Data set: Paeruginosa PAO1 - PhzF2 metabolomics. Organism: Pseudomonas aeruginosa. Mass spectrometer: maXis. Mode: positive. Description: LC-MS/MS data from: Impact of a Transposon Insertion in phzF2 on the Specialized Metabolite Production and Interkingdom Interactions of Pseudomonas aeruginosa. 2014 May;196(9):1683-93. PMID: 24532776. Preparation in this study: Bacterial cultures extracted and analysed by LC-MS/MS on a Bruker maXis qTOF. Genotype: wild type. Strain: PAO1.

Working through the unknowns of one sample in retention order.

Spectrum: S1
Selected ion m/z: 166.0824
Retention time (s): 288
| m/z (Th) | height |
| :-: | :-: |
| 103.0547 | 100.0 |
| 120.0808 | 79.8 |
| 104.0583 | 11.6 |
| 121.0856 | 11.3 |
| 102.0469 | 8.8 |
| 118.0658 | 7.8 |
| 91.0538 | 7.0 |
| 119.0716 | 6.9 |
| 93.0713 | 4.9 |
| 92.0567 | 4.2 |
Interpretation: No formula scored well. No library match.

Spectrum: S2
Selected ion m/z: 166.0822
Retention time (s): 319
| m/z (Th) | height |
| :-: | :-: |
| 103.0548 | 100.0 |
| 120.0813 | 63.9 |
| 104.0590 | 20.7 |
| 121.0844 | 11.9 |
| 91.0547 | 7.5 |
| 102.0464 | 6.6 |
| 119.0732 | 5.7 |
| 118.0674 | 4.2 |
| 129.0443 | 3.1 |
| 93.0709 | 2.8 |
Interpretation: By mass alone: 91.0547 C7H7+. No formula scored well. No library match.

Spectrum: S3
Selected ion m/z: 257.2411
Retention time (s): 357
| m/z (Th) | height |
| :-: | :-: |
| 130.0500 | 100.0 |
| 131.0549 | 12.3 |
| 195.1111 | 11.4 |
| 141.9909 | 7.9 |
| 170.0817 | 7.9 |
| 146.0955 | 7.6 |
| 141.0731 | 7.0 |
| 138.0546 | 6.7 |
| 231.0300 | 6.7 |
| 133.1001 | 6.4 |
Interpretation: No formula scored well. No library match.

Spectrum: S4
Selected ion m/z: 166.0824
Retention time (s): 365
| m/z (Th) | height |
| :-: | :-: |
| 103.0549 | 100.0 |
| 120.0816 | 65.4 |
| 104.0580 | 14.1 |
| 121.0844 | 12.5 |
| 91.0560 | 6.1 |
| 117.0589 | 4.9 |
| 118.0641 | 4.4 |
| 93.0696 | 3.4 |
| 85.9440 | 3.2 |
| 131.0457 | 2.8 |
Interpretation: No formula scored well. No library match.

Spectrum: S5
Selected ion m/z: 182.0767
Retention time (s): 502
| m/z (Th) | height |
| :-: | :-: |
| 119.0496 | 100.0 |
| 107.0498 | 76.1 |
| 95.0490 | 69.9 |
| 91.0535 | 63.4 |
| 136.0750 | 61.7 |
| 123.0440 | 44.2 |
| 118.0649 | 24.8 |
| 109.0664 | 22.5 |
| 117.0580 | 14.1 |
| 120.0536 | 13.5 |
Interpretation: By mass alone: 109.0664 C7H9O+. No formula scored well. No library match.

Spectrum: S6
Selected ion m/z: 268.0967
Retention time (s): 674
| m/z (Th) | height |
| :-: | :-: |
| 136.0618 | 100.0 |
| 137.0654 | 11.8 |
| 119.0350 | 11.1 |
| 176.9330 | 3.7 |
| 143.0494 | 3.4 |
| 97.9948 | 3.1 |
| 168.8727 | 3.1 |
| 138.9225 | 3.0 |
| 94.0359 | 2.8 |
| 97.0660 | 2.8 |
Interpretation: Tentative formulas, best first: C9H19NO6P+ 0.13. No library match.

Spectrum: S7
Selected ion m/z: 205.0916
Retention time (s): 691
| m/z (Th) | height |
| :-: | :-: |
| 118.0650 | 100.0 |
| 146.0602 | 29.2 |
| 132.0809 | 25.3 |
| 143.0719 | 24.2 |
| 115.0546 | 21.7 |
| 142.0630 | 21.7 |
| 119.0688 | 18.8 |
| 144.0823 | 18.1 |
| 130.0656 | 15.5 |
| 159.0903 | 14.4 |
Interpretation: By mass alone: 130.0656 C9H8N+. No formula scored well. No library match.

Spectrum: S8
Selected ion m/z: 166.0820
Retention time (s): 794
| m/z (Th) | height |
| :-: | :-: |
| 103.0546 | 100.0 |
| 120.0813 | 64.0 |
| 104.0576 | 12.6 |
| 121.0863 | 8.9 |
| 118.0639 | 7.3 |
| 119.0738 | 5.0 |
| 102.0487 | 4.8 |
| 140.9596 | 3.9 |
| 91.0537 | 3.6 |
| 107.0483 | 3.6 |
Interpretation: No formula scored well. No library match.

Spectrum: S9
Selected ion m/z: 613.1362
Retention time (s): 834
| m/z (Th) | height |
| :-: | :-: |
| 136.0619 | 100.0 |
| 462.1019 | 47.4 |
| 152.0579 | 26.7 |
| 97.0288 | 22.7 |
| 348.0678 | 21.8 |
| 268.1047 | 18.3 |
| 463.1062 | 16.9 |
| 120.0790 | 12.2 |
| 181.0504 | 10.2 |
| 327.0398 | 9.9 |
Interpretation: Tentative composition C20H26N10O9PS+. (p = 0.64).
Structure candidates for C20H25N10O9PS [M+H]+, most likely first: 0.05 Nc1nc2c(ncn2C2OC(COP(O)(=S)OC3CC(n4cnc5c(N)ncnc54)OC3CO)C(O)C2O)c(=O)[nH]1; 0.05 Nc1ncnc2c1ncn2C1OC(COP(O)(=S)OC2C(CO)OC(n3cnc4c(N)ncnc43)C2O)C(O)C1O; 0.03 Nc1nc2c(ncn2C2OC(CO)CC2OP(O)(=S)OCC2OC(n3cnc4c(N)ncnc43)C(O)C2O)c(=O)[nH]1; 0.87 other
Peak formulas, by exact mass: 97.0288 C5H5O2+

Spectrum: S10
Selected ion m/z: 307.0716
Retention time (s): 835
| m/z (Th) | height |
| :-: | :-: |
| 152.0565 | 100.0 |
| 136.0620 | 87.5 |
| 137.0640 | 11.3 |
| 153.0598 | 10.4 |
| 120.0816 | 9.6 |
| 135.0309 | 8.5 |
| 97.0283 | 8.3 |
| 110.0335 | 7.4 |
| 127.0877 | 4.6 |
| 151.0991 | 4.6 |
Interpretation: By mass alone: 120.0816 C8H10N+, 110.0335 C4H4N3O+. No formula scored well. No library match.

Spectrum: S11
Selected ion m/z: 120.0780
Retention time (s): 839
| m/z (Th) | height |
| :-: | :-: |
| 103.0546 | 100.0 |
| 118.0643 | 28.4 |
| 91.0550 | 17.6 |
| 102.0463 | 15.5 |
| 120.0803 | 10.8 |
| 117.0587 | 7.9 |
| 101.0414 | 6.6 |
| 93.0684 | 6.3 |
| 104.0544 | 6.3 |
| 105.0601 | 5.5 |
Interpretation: No formula scored well. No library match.

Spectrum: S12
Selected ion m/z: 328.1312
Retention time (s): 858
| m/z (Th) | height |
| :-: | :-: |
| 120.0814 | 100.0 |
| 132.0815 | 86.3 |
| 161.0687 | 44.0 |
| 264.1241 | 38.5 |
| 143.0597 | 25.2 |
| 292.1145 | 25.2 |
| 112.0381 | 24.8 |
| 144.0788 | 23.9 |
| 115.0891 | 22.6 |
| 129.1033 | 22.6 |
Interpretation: Tentative formulas, best first: C17H18N3O4+ 0.51. Top candidate: [M+H]+ of C17H17N3O4. If C17H18N3O4+: main product ions: 143.0597 C9H7N2+, 132.0815 C9H10N+, 120.0814 C8H10N+, 112.0381 C5H6NO2+. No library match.

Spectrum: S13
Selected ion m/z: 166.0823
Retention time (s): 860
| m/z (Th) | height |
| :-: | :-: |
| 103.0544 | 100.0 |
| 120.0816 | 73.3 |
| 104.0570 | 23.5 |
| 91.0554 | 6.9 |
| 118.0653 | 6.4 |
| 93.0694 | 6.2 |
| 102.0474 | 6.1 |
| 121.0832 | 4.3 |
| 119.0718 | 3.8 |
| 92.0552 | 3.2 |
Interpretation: No formula scored well. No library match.

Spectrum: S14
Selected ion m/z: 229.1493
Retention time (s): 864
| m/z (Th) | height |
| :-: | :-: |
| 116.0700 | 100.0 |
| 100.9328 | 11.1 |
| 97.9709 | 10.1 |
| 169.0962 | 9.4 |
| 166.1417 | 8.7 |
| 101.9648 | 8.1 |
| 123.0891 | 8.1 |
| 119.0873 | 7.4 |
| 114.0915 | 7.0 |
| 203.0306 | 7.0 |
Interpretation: No formula scored well. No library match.

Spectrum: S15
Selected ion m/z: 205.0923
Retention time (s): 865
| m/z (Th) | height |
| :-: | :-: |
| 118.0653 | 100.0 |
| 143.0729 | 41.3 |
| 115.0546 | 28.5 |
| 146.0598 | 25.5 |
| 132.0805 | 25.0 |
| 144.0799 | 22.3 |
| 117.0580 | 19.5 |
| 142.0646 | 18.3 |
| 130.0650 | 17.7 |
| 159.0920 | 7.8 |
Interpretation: No formula scored well. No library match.

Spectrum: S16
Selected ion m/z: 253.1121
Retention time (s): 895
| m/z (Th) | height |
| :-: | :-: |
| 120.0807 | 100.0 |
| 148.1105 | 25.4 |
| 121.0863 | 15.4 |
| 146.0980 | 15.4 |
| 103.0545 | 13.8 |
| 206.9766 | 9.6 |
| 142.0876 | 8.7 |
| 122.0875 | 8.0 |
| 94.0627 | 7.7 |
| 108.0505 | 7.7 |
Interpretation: By mass alone: 103.0545 C8H7+. No formula scored well. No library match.

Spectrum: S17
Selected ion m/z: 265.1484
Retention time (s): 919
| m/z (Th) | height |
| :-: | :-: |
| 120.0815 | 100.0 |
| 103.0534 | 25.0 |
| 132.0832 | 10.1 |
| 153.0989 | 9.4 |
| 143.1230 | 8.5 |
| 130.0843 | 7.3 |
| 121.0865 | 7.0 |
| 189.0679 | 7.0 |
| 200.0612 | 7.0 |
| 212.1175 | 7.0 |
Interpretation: By mass alone: 120.0815 C8H10N+. No formula scored well. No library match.

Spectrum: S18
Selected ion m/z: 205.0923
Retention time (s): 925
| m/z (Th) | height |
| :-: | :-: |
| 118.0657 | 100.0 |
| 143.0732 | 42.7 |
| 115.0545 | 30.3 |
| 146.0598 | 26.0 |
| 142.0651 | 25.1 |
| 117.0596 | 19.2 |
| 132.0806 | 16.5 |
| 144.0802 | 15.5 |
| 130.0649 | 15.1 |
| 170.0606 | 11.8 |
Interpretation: No formula scored well. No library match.

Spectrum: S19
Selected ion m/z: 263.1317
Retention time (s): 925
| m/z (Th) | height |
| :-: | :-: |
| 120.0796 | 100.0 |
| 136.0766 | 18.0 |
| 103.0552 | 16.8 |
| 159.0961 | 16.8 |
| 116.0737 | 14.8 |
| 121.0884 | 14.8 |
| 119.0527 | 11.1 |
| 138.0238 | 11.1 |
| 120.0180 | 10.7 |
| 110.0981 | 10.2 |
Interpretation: By mass alone: 110.0981 C7H12N+, 103.0552 C8H7+. No formula scored well. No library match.

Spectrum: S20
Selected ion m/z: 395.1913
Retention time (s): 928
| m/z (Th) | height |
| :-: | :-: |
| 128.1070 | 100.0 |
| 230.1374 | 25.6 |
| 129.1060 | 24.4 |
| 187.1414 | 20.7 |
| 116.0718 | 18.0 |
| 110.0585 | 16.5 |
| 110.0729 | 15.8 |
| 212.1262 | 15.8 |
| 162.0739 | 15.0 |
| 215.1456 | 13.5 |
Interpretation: By mass alone: 116.0718 C5H10NO2+. No formula scored well. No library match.

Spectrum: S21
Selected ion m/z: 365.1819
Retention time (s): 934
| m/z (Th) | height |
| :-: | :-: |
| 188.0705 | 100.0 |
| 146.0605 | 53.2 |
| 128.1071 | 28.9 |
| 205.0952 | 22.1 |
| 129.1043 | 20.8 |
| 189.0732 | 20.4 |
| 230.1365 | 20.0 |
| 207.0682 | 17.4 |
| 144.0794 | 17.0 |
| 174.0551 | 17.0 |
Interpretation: No formula scored well. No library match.

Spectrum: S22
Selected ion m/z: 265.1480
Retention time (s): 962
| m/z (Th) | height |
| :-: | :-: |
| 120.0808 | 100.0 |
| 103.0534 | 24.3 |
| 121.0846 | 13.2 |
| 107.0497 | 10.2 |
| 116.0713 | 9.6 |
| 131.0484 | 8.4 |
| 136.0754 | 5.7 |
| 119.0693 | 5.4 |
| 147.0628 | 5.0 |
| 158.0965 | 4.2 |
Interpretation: By mass alone: 119.0693 C5H11O3+. Tentative formulas, best first: C15H22ClN2+ 0.23. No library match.

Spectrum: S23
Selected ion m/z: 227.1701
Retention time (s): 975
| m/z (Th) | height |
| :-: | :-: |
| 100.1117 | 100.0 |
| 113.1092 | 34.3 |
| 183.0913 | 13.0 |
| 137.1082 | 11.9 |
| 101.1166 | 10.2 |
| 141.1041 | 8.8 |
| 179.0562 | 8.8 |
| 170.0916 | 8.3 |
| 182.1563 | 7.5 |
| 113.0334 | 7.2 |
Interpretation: No formula scored well. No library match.

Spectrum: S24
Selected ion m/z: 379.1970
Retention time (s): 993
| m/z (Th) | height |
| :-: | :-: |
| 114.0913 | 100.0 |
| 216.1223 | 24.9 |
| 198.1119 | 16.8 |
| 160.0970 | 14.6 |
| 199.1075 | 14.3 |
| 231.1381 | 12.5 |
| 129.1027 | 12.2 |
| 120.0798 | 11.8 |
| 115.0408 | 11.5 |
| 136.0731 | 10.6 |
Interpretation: No formula scored well. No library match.

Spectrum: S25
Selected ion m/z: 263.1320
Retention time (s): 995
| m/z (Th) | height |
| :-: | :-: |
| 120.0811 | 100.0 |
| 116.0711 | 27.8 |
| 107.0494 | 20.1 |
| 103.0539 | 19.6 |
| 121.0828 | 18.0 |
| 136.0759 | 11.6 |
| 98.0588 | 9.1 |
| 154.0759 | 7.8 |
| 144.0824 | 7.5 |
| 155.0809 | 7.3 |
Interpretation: By mass alone: 120.0811 C8H10N+. No formula scored well. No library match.

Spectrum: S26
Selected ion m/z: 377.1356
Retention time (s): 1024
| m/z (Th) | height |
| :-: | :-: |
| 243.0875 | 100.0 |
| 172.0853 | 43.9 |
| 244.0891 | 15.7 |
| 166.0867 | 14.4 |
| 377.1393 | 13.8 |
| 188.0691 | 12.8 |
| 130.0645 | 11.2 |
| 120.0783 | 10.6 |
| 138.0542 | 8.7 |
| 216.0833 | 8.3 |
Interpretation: No formula scored well. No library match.

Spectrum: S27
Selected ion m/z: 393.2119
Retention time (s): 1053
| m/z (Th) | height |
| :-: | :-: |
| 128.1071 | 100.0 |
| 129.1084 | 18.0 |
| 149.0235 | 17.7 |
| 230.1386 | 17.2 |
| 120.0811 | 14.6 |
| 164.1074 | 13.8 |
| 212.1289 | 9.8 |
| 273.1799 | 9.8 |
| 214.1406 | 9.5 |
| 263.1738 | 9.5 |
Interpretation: By mass alone: 120.0811 C8H10N+. No formula scored well. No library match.

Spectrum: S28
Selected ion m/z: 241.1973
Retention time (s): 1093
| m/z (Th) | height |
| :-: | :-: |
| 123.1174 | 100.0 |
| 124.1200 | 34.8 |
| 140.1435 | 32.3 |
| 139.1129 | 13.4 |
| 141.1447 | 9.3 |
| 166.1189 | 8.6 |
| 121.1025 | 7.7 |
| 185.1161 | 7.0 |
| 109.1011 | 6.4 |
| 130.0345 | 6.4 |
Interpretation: By mass alone: 123.1174 C9H15+, 121.1025 C9H13+. No formula scored well. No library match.

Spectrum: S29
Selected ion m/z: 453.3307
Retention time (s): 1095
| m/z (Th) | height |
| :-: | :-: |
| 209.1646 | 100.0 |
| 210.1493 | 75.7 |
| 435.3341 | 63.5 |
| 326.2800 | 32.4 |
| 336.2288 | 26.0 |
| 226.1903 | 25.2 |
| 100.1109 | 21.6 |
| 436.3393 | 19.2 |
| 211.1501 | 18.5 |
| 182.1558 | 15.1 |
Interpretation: By mass alone: 100.1109 C6H14N+. No formula scored well. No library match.

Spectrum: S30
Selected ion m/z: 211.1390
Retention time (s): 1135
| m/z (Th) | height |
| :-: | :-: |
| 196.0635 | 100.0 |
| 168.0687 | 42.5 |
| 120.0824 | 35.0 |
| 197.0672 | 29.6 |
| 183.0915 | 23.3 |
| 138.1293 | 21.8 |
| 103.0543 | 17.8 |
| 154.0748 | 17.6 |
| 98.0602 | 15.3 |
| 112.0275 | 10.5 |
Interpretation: By mass alone: 138.1293 C9H16N+. No formula scored well. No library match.

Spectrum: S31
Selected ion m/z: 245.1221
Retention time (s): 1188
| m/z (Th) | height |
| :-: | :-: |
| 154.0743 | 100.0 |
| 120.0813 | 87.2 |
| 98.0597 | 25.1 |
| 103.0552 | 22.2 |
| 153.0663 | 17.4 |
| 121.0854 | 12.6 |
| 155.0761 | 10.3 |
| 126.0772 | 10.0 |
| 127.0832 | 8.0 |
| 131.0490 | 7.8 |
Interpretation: No formula scored well. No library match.

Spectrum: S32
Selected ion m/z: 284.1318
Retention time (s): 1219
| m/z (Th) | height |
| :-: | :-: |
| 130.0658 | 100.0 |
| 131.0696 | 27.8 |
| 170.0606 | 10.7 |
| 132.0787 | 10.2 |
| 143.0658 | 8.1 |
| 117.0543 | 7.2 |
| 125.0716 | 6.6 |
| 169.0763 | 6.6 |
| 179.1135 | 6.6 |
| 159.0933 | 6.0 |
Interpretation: By mass alone: 117.0543 C5H9O3+. No formula scored well. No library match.

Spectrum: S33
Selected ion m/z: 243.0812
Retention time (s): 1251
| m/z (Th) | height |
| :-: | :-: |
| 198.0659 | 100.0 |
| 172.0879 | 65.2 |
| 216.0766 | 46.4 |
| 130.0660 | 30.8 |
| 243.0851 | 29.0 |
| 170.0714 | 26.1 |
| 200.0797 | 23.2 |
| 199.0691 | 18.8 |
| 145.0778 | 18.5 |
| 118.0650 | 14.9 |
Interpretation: No formula scored well. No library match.

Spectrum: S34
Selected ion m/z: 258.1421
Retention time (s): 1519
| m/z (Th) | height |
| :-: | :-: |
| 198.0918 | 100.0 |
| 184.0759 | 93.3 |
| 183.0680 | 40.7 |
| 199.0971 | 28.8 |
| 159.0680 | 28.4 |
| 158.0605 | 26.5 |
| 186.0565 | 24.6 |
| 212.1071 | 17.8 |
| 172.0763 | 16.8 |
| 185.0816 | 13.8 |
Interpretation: Probably not a sample metabolite as such: calcium adduct ion, CaC14H22N2+. (p = 0.60)
